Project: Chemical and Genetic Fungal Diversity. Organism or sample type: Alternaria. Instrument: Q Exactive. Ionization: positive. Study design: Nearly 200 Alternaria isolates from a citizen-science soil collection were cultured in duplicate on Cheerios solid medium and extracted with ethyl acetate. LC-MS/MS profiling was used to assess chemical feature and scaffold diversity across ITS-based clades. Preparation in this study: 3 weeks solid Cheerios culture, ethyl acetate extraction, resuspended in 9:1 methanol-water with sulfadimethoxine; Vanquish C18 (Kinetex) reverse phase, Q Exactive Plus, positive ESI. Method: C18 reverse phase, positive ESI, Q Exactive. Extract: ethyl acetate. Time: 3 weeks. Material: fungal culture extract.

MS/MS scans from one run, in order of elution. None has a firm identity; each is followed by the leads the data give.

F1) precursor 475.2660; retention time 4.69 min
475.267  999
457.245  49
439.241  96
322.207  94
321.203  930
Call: Best ion formula, uncertain: C25H40NaO7+.
Annotated peaks: 321.203: C17H30NaO4+; 475.267: C25H40NaO7+ precursor

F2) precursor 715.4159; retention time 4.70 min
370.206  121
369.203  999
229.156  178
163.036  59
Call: Best ion formula, uncertain: C42H60NaO8+.
Annotated peaks: 163.036: C7H8NaO3+; 229.156: C14H22NaO+; 369.203: C21H30NaO4+

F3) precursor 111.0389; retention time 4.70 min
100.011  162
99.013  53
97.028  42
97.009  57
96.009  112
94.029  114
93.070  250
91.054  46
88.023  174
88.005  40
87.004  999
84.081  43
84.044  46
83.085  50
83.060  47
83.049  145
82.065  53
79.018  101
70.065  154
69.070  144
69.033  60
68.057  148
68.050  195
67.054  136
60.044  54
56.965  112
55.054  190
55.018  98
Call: Small ions: 60.044 C2H6NO+.

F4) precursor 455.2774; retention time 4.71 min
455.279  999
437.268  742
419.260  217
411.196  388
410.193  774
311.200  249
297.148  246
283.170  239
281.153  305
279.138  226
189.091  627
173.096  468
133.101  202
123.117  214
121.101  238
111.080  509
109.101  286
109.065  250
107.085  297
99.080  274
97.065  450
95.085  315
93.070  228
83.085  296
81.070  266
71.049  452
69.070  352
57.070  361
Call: Best ion formula, uncertain: C28H39O5+.
Annotated peaks: 57.070: C4H9+; 69.070: C5H9+; 71.049: C4H7O+; 81.070: C6H9+; 83.085: C6H11+; 93.070: C7H9+; 95.085: C7H11+; 97.065: C6H9O+; 99.080: C6H11O+; 107.085: C8H11+; 109.065: C7H9O+; 109.101: C8H13+; 111.080: C7H11O+; 123.117: C9H15+; 133.101: C10H13+; 173.096: C12H13O+; 189.091: C12H13O2+; 279.138: C19H19O2+; 281.153: C19H21O2+; 297.148: C19H21O3+; 311.200: C21H27O2+; 437.268: C28H37O4+; 455.279: C28H39O5+ precursor

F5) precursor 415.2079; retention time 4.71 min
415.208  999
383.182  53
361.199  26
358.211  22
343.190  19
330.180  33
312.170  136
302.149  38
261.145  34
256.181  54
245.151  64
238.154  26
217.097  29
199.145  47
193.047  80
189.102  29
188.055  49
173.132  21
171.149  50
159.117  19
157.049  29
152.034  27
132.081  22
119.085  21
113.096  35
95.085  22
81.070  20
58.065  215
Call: Likely formula C22H32O6 ([M+Na]+, ion C22H32NaO6+).
Annotated peaks: 81.070: C6H9+; 95.085: C7H11+; 113.096: C7H13O+; 119.085: C9H11+; 157.049: C7H9O4+; 159.117: C12H15+; 173.132: C13H17+; 193.047: C8H10NaO4+; 245.151: C14H22NaO2+; 261.145: C14H22NaO3+; 302.149: C16H23NaO4+•; 312.170: C18H25NaO3+•; 330.180: C18H27NaO4+•; 343.190: C21H27O4+; 358.211: C20H31NaO4+•; 361.199: C21H29O5+; 383.182: C21H28NaO5+; 415.208: C22H32NaO6+ precursor

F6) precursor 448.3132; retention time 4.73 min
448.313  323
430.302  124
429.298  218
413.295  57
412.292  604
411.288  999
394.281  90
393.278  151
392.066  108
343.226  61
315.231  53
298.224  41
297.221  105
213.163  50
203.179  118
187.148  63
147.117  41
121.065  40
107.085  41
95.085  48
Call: Precursor loses H2O to 430.302, 2 H2O to 412.292.

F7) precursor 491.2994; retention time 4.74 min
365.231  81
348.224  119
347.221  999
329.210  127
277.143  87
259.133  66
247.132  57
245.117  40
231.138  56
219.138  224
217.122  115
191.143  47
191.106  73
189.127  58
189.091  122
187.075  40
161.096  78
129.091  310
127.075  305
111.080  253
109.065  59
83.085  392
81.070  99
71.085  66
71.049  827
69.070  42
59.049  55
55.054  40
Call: Best ion formula, uncertain: C28H43O7+.
Annotated peaks: 55.054: C4H7+; 59.049: C3H7O+; 69.070: C5H9+; 71.049: C4H7O+; 71.085: C5H11+; 81.070: C6H9+; 83.085: C6H11+; 109.065: C7H9O+; 111.080: C7H11O+; 127.075: C7H11O2+; 129.091: C7H13O2+; 161.096: C11H13O+; 187.075: C12H11O2+; 189.091: C12H13O2+; 189.127: C13H17O+; 191.106: C12H15O2+; 191.143: C13H19O+; 217.122: C14H17O2+; 219.138: C14H19O2+; 231.138: C15H19O2+; 245.117: C15H17O3+; 247.132: C15H19O3+; 259.133: C16H19O3+; 277.143: C16H21O4+; 329.210: C21H29O3+; 347.221: C21H31O4+; 365.231: C21H33O5+

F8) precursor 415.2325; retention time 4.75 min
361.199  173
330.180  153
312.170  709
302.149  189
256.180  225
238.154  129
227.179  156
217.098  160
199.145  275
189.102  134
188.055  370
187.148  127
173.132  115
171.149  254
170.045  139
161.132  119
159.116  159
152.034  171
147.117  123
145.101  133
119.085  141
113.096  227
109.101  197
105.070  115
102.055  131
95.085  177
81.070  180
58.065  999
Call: [M+H]+ of C22H30N4O4; a weak lead is Tentoxin, CC(C)CC1NC(=O)C(C)N(C)C(=O)CNC(=O)C(=Cc2ccccc2)N(C)C1=O or something close to it. This scan alone may not settle the call.
Annotated peaks: 58.065: C3H8N+; 81.070: C6H9+; 95.085: C7H11+; 102.055: C4H8NO2+; 105.070: C8H9+; 109.101: C8H13+; 113.096: C7H13O+; 119.085: C9H11+; 145.101: C11H13+; 147.117: C11H15+; 152.034: C7H6NO3+; 159.116: C12H15+; 161.132: C12H17+; 170.045: C7H8NO4+; 171.149: C9H19N2O+; 173.132: C13H17+; 187.148: C14H19+; 189.102: C11H13N2O+; 217.098: C12H13N2O2+; 227.179: C17H23+; 238.154: C12H20N3O2+; 256.180: C16H22N3+; 302.149: C16H20N3O3+; 312.170: C18H22N3O2+; 330.180: C18H24N3O3+; 361.199: C19H27N3O4+•
Ranked candidates for C22H30N4O4 [M+H]+: Tentoxin, CC(C)CC1NC(=O)C(C)N(C)C(=O)CNC(=O)C(=Cc2ccccc2)N(C)C1=O, p=20%; none of these, p=80%

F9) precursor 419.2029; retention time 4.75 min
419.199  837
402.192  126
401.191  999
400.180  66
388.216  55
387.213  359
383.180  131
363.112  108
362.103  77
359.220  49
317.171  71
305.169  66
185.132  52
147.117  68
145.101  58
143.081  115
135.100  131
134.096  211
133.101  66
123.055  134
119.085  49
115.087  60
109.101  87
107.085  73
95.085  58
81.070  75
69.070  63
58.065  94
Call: Formula candidates: C19H27N6O5+, score 0.57; C18H31N2O9+, score 0.20. Top candidate: [M+H]+ of C19H26N6O5. If C19H27N6O5+: peaks explained: 401.191 C19H25N6O4+, 317.171 C15H21N6O2+, 185.132 C14H17+, 147.117 C11H15+, 145.101 C11H13+, 143.081 C6H11N2O2+, 134.096 C9H12N+, 133.101 C10H13+, 123.055 C6H7N2O+, 119.085 C9H11+, 115.087 C5H11N2O+, 109.101 C8H13+, 107.085 C8H11+, 95.085 C7H11+, 81.070 C6H9+, 69.070 C5H9+, 58.065 C3H8N+. Precursor loses H2O to 401.191.

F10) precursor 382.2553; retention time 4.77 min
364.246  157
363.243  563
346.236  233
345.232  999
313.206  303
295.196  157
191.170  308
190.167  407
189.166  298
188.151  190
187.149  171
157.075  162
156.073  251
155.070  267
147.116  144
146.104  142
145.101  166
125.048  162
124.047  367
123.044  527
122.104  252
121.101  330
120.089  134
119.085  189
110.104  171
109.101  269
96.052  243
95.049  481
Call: Small ions: 155.070 C8H11O3+, 147.116 C11H15+, 145.101 C11H13+, 123.044 C7H7O2+, 119.085 C9H11+, 109.101 C8H13+, 95.049 C6H7O+.

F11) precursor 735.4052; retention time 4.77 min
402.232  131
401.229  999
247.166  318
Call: Likely formula C41H60O10 ([M+Na]+, ion C41H60NaO10+). This ion alone may not settle the call.
Annotated peaks: 247.166: C14H24NaO2+; 401.229: C22H34NaO5+

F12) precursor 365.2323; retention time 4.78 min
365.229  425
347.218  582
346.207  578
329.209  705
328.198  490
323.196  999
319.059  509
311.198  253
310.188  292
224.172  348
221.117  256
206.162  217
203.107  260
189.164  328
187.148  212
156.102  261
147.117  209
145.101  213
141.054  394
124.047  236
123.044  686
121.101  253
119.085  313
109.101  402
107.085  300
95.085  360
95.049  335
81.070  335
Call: Likely formula C21H32O5 ([M+H]+, ion C21H33O5+).

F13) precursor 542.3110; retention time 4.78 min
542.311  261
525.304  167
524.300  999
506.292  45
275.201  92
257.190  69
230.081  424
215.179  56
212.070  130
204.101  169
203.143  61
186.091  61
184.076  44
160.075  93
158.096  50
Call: Likely Milbemycin oxime, CC1=CCC2CC(CC3(CCC(C)C(C)O3)O2)OC(=O)C2C=C(C)C(=NO)C3OCC(=CC=CC(C)C1)C23O or a close isomer (C31H43NO7, [M+H]+).
Annotated peaks: 158.096: C11H12N+; 160.075: C10H10NO+; 184.076: C12H10NO+; 186.091: C12H12NO+; 203.143: C14H19O+; 204.101: C12H14NO2+; 212.070: C13H10NO2+; 215.179: C16H23+; 230.081: C13H12NO3+; 257.190: C18H25O+; 275.201: C18H27O2+; 524.300: C31H42NO6+; 542.311: C31H44NO7+ precursor
Ranked candidates for C31H43NO7 [M+H]+: Milbemycin oxime, CC1=CCC2CC(CC3(CCC(C)C(C)O3)O2)OC(=O)C2C=C(C)C(=NO)C3OCC(=CC=CC(C)C1)C23O, p=47%; C=CCCC1C(=O)C(C)(C)C(O)CC(=O)OC(c2ccc3oc(CO)nc3c2)CC=C(C)CCCC(C)C1O, p=4%; CCC1OC2(CCC1C)CC1CC(CC=CCC(C)C=CC=C3COC4C(=NO)C(C)=CC(C(=O)O1)C34O)O2, p=3%; none of these, p=46%

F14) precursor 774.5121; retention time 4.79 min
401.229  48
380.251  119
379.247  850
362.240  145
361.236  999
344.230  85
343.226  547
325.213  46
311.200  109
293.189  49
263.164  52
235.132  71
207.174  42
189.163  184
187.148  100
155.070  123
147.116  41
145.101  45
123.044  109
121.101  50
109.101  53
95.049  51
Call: Small ions: 155.070 C8H11O3+, 123.044 C7H7O2+, 109.101 C8H13+, 95.049 C6H7O+.

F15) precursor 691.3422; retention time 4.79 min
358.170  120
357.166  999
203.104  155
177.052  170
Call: Likely formula C19H26O5 ([2M+Na]+, ion C38H52NaO10+). This ion alone may not settle the call.
Annotated peaks: 177.052: C8H10NaO3+; 203.104: C11H16NaO2+; 357.166: C19H26NaO5+

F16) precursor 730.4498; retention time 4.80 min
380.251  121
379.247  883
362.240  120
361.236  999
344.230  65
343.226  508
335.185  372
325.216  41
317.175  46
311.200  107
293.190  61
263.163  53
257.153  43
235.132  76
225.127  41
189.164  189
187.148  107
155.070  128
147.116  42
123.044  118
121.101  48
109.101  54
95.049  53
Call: Likely formula C41H60O10 ([M+NH4]+, ion C41H64NO10+).
Annotated peaks: 95.049: C6H7O+; 109.101: C8H13+; 123.044: C7H7O2+; 147.116: C11H15+; 155.070: C8H11O3+; 187.148: C14H19+; 189.164: C14H21+; 225.127: C16H17O+; 235.132: C14H19O3+; 257.153: C17H21O2+; 263.163: C16H23O3+; 293.190: C21H25O+; 311.200: C21H27O2+; 325.216: C22H29O2+; 335.185: C19H27O5+; 343.226: C22H31O3+; 361.236: C22H33O4+; 379.247: C22H35O5+

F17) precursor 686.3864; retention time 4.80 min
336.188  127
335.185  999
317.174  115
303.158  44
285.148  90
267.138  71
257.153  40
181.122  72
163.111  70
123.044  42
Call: Likely formula C19H26O5 ([2M+NH4]+, ion C38H56NO10+). This ion alone may not settle the call.
Annotated peaks: 123.044: C7H7O2+; 163.111: C11H15O+; 181.122: C11H17O2+; 257.153: C17H21O2+; 267.138: C18H19O2+; 285.148: C18H21O3+; 303.158: C18H23O4+; 317.174: C19H25O4+; 335.185: C19H27O5+

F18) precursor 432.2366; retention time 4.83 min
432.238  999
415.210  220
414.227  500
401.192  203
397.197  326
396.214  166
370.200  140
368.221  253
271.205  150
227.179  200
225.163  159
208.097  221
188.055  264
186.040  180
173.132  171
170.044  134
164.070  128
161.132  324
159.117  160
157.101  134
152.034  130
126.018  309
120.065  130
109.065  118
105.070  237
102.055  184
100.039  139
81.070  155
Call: Likely formula C24H33NO6 ([M+H]+, ion C24H34NO6+). This scan alone may not settle the call.
Annotated peaks: 81.070: C6H9+; 100.039: C4H6NO2+; 102.055: C4H8NO2+; 105.070: C8H9+; 109.065: C7H9O+; 120.065: C4H10NO3+; 126.018: C5H4NO3+; 152.034: C7H6NO3+; 157.101: C12H13+; 159.117: C12H15+; 161.132: C12H17+; 164.070: C9H10NO2+; 170.044: C7H8NO4+; 173.132: C13H17+; 186.040: C7H8NO5+; 188.055: C7H10NO5+; 208.097: C11H14NO3+; 225.163: C17H21+; 227.179: C17H23+; 271.205: C19H27O+; 368.221: C23H30NO3+; 370.200: C22H28NO4+; 414.227: C24H32NO5+; 415.210: C24H31O6+; 432.238: C24H34NO6+ precursor

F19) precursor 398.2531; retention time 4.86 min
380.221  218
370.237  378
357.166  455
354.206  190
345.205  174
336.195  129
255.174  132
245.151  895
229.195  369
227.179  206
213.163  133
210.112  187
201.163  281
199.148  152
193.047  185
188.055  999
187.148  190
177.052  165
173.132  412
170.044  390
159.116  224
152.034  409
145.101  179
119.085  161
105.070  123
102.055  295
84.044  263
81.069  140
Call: Best ion formula, uncertain: C21H36NO6+. This scan alone may not settle the call.
Annotated peaks: 81.069: C6H9+; 105.070: C8H9+; 119.085: C9H11+; 145.101: C11H13+; 152.034: C7H6NO3+; 159.116: C12H15+; 170.044: C7H8NO4+; 173.132: C13H17+; 187.148: C14H19+; 188.055: C7H10NO5+; 199.148: C15H19+; 201.163: C15H21+; 210.112: C11H16NO3+; 213.163: C16H21+; 229.195: C17H25+; 255.174: C18H23O+; 345.205: C21H29O4+
